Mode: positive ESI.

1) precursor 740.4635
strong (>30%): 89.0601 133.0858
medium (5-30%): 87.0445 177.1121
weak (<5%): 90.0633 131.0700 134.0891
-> [M+NH4]+ of C32H66O17, probably HO-PEG16-OH, OCCOCCOCCOCCOCCOCCOCCOCCOCCOCCOCCOCCOCCOCCOCCOCCO. Confidence 0.84. Elutes at 196 s.
Chance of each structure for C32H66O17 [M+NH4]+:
HO-PEG16-OH, OCCOCCOCCOCCOCCOCCOCCOCCOCCOCCOCCOCCOCCOCCOCCOCCO 0.84
not listed 0.16
Assigned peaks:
177.1121 C8H17O4+ from *CCOCCOCCOCCO
89.0601 C4H9O2+ from *CCOCCO
87.0445 C4H7O2+

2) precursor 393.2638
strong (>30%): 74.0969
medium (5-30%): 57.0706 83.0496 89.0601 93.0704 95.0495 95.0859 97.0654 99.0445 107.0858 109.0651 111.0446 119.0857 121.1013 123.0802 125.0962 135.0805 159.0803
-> By mass alone: 159.0803 C11H11O+, 135.0805 C9H11O+, 125.0962 C8H13O+, 123.0802 C8H11O+, 119.0857 C9H11+, 111.0446 C6H7O2+, 109.0651 C7H9O+, 107.0858 C8H11+, 99.0445 C5H7O2+, 95.0859 C7H11+, 95.0495 C6H7O+, 93.0704 C7H9+, 89.0601 C4H9O2+, 83.0496 C5H7O+, 74.0969 C4H12N+. Formula: undetermined. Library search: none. Elutes at 196 s.

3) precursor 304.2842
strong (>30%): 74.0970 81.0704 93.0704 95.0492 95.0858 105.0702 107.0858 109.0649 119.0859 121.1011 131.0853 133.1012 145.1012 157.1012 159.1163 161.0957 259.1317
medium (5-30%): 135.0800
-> Tentative composition C17H38NO3+. This spectrum alone may not be enough to confirm it. Confidence 0.70. Elutes at 197 s.
Assigned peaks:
119.0859 C9H11+
109.0649 C7H9O+
107.0858 C8H11+
105.0702 C8H9+
95.0858 C7H11+
95.0492 C6H7O+
93.0704 C7H9+
81.0704 C6H9+
74.0970 C4H12N+

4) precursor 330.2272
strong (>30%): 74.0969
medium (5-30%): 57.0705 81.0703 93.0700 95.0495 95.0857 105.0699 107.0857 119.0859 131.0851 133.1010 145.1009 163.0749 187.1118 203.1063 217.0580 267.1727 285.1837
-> Tentative composition C17H32NO5+. Confidence 0.79. Elutes at 197 s.
Assigned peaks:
163.0749 C10H11O2+
119.0859 C9H11+
107.0857 C8H11+
105.0699 C8H9+
95.0857 C7H11+
95.0495 C6H7O+
93.0700 C7H9+
81.0703 C6H9+
57.0705 C4H9+

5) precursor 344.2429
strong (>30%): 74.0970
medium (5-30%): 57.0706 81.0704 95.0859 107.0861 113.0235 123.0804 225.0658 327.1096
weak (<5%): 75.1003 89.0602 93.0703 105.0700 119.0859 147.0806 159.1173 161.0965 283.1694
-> Tentative composition C18H34NO5+. Confidence 0.90. Elutes at 198 s.
Assigned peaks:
161.0965 C11H13O+
147.0806 C10H11O+
123.0804 C8H11O+
119.0859 C9H11+
113.0235 C5H5O3+
107.0861 C8H11+
105.0700 C8H9+
95.0859 C7H11+
93.0703 C7H9+
81.0704 C6H9+
74.0970 C4H12N+
57.0706 C4H9+

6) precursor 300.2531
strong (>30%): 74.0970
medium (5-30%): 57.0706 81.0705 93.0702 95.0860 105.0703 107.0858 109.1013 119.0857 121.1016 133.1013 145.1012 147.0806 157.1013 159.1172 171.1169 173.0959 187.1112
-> Tentative composition C17H34NO3+. This spectrum alone may not be enough to confirm it. Confidence 0.73. Elutes at 199 s.
Assigned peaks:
157.1013 C12H13+
147.0806 C10H11O+
119.0857 C9H11+
109.1013 C8H13+
107.0858 C8H11+
105.0703 C8H9+
95.0860 C7H11+
93.0702 C7H9+
81.0705 C6H9+
74.0970 C4H12N+
57.0706 C4H9+

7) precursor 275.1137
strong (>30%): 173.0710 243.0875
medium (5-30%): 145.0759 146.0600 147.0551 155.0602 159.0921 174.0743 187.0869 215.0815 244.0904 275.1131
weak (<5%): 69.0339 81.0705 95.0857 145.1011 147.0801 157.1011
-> Losses from the precursor: CH4O to 243.0875. Tentative formulas, best first: C13H15N4O3+ (81% of fragment height). Top candidate: [M+H]+ of C13H14N4O3. Under C13H15N4O3+: peaks explained: 243.0875 C12H11N4O2+, 215.0815 C12H11N2O2+, 187.0869 C11H11N2O+, 173.0710 C10H9N2O+, 159.0921 C10H11N2+, 155.0602 C10H7N2+, 147.0551 C8H7N2O+, 146.0600 C9H8NO+, 145.0759 C9H9N2+, 95.0857 C7H11+, 81.0705 C6H9+. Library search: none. Elutes at 199 s.

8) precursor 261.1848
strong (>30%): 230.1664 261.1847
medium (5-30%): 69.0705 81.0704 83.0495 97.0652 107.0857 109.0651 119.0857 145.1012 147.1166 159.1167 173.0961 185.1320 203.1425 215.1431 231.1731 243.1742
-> Likely formula C17H24O2 ([M+H]+, ion C17H25O2+). Confidence 0.84. Elutes at 199 s.
Assigned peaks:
261.1847 C17H25O2+ (precursor)
243.1742 C17H23O+ loss of H2O
230.1664 C16H22O+•
215.1431 C15H19O+ loss of C2H6O
203.1425 C14H19O+ loss of C3H6O
185.1320 C14H17+ loss of C3H8O2
173.0961 C12H13O+ loss of C5H12O
119.0857 C9H11+
109.0651 C7H9O+
107.0857 C8H11+
97.0652 C6H9O+
83.0495 C5H7O+
81.0704 C6H9+
69.0705 C5H9+

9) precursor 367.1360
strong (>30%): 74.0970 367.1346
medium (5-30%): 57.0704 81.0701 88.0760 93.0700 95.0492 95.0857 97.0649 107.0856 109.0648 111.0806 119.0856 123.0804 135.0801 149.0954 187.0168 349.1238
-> Ion formula C16H24NaO8+; adduct and structure open. This ion alone may not settle the call. Elutes at 201 s.

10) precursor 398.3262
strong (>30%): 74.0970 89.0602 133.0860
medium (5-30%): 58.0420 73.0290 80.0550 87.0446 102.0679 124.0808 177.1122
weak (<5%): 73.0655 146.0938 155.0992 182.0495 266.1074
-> Tentative composition C23H44NO4+. Confidence 0.63. Elutes at 202 s.
Assigned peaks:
87.0446 C4H7O2+
74.0970 C4H12N+
73.0290 C3H5O2+

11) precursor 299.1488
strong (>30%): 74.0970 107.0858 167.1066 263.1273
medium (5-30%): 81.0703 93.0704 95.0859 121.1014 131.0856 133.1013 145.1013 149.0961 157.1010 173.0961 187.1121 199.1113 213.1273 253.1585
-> Tentative composition C15H23O6+. Confidence 0.63. Elutes at 202 s.
Assigned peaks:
263.1273 C15H19O4+ loss of 2 H2O
199.1113 C14H15O+
187.1121 C13H15O+
173.0961 C12H13O+
167.1066 C10H15O2+
157.1010 C12H13+
149.0961 C10H13O+
107.0858 C8H11+
95.0859 C7H11+
93.0704 C7H9+
81.0703 C6H9+

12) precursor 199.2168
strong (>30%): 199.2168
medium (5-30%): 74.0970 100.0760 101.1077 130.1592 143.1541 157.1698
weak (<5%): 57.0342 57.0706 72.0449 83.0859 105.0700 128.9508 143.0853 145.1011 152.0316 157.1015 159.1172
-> Likely formula C12H26N2 ([M+H]+, ion C12H27N2+). Confidence 0.78. Elutes at 202 s.
Chance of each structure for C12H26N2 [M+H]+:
N,N-dibutylbutanimidamide, CCCCN(CCCC)C(=N)CCC 0.10
not listed 0.90
Assigned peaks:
199.2168 C12H27N2+ (precursor)
157.1698 C9H21N2+ loss of C3H6
143.1541 C8H19N2+ loss of C4H8
130.1592 C8H20N+ loss of C4H7N
101.1077 C5H13N2+ loss of C7H14
83.0859 C6H11+
74.0970 C4H12N+
57.0706 C4H9+

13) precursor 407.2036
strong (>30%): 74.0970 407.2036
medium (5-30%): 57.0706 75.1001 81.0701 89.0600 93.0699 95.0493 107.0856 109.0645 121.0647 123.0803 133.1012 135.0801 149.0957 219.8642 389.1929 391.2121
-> Likely formula C20H32O7 ([M+Na]+, ion C20H32NaO7+). Elutes at 203 s.

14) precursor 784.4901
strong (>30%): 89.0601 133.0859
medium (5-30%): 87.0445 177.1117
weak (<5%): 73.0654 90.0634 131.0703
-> [M+NH4]+ of C34H70O18, probably HO-PEG17-OH, OCCOCCOCCOCCOCCOCCOCCOCCOCCOCCOCCOCCOCCOCCOCCOCCOCCO. Confidence 0.87. Elutes at 203 s.
Chance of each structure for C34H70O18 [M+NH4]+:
HO-PEG17-OH, OCCOCCOCCOCCOCCOCCOCCOCCOCCOCCOCCOCCOCCOCCOCCOCCOCCO 0.87
not listed 0.13
Assigned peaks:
177.1117 C8H17O4+ from *CCOCCOCCOCCO
89.0601 C4H9O2+ from *CCOCCO
87.0445 C4H7O2+

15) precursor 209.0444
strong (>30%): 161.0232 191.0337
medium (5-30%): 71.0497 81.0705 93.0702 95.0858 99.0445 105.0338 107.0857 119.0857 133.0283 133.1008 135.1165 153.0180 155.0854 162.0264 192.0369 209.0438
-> Likely formula C10H8O5 ([M+H]+, ion C10H9O5+). Confidence 0.83. Elutes at 204 s.
Assigned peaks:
209.0438 C10H9O5+ (precursor)
191.0337 C10H7O4+ loss of H2O
161.0232 C9H5O3+ loss of CH4O2
153.0180 C7H5O4+ loss of C3H4O
133.0283 C8H5O2+ loss of C2H4O3
105.0338 C7H5O+
93.0702 C7H9+

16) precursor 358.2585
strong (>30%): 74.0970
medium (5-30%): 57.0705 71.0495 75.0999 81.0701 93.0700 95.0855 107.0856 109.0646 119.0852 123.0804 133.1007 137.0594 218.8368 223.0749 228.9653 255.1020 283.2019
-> Tentative composition C19H36NO5+. Confidence 0.66. Elutes at 205 s.
Assigned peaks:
137.0594 C8H9O2+
123.0804 C8H11O+
119.0852 C9H11+
109.0646 C7H9O+
107.0856 C8H11+
95.0855 C7H11+
93.0700 C7H9+
81.0701 C6H9+
74.0970 C4H12N+
71.0495 C4H7O+
57.0705 C4H9+

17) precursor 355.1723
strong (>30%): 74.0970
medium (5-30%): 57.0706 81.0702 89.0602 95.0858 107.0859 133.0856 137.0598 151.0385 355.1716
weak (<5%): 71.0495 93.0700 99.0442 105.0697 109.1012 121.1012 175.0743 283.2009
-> Tentative composition C16H28NaO7+. This spectrum alone may not be enough to confirm it. Some main peaks are unassigned, so the spectrum may be mixed. Elutes at 205 s.

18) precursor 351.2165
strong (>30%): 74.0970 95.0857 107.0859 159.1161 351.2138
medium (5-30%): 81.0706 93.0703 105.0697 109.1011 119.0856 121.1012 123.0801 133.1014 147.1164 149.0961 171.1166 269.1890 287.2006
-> Losses from the precursor: CH2O2 + H2O to 287.2006. By mass alone: 171.1166 C13H15+, 149.0961 C10H13O+, 123.0801 C8H11O+, 119.0856 C9H11+, 109.1011 C8H13+, 107.0859 C8H11+, 105.0697 C8H9+, 95.0857 C7H11+, 93.0703 C7H9+. Formula: undetermined. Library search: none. Elutes at 205 s.

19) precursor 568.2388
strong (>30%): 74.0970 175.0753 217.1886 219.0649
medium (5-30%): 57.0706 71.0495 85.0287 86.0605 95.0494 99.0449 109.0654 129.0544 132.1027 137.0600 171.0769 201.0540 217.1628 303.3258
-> Ion formula C27H38NO12+; adduct and structure open. A better scan would help confirm this. Confidence 0.96. Elutes at 206 s.
Assigned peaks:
219.0649 C12H11O4+
201.0540 C12H9O3+
175.0753 C11H11O2+
137.0600 C8H9O2+
129.0544 C6H9O3+
109.0654 C7H9O+
99.0449 C5H7O2+
95.0494 C6H7O+
85.0287 C4H5O2+
71.0495 C4H7O+
57.0706 C4H9+

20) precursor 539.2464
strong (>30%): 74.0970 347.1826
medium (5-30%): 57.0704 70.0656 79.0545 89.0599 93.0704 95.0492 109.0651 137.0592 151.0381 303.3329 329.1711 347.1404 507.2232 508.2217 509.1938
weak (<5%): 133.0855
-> By mass alone: 109.0651 C7H9O+, 95.0492 C6H7O+, 93.0704 C7H9+, 89.0599 C4H9O2+, 79.0545 C6H7+, 70.0656 C4H8N+, 57.0704 C4H9+. Formula: undetermined. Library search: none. Elutes at 206 s.

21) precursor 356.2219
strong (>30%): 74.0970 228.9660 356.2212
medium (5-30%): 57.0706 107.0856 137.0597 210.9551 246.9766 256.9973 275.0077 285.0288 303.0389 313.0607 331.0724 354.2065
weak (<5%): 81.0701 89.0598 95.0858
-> Tentative composition C22H30NO3+. Elutes at 206 s.

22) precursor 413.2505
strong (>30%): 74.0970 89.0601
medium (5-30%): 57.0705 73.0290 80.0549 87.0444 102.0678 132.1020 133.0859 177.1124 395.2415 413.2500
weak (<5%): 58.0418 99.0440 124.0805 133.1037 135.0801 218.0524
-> By mass alone: 132.1020 C6H14NO2+, 89.0601 C4H9O2+, 87.0444 C4H7O2+. Possible markers: 89.0601 (polyethylene glycol unit). Formula: undetermined. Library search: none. Elutes at 207 s.

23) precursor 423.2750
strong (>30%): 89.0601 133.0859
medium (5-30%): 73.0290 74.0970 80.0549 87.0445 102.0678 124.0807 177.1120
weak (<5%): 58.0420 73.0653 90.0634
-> By mass alone: 89.0601 C4H9O2+, 87.0445 C4H7O2+. Possible markers: 89.0601 (polyethylene glycol unit). Formula: undetermined. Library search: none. Elutes at 207 s.

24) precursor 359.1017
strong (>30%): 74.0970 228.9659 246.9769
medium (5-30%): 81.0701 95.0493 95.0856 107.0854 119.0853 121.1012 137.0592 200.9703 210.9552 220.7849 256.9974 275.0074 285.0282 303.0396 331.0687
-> Tentative composition C13H19N4O6S+. This ion alone may not settle the call. Confidence 0.53. Elutes at 208 s.
Assigned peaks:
303.0396 C9H11N4O6S+ loss of C4H8
285.0282 C9H9N4O5S+ loss of C4H10O
275.0074 C7H7N4O6S+ loss of C6H12
256.9974 C7H5N4O5S+
246.9769 C5H3N4O6S+
137.0592 C8H9O2+
119.0853 C9H11+
107.0854 C8H11+
95.0856 C7H11+
95.0493 C6H7O+
81.0701 C6H9+
74.0970 C4H12N+

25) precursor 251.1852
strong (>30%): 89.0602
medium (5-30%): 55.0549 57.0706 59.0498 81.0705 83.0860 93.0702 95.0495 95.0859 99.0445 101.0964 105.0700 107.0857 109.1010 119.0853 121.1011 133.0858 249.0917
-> [M+H]+ of C12H26O5; a weak lead is Tetraethyleneglycol monobutyl ether, CCCCOCCOCCOCCOCCO or something close to it. Likely class: Organooxygen compounds. Confidence 0.54. Elutes at 208 s.
Chance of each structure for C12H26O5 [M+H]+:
Tetraethyleneglycol monobutyl ether, CCCCOCCOCCOCCOCCO 0.12
not listed 0.88
Assigned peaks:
119.0853 C9H11+
109.1010 C8H13+
107.0857 C8H11+
105.0700 C8H9+
101.0964 C6H13O+
99.0445 C5H7O2+
95.0859 C7H11+
95.0495 C6H7O+
93.0702 C7H9+
89.0602 C4H9O2+
83.0860 C6H11+
81.0705 C6H9+
59.0498 C3H7O+
57.0706 C4H9+
55.0549 C4H7+

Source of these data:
Source given for the study: environmental samples
Instrument: Q Exactive HF
Preparation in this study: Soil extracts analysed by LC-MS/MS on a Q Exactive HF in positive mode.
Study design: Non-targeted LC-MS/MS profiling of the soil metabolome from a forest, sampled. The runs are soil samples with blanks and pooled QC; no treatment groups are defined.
Method: positive mode LC-MS/MS, Q Exactive HF
Setting: forest
Material: forest soil
Title: Tuebingen Forest Soil Meta-Metabolome
Tags: Soil, Meta-Metabolome
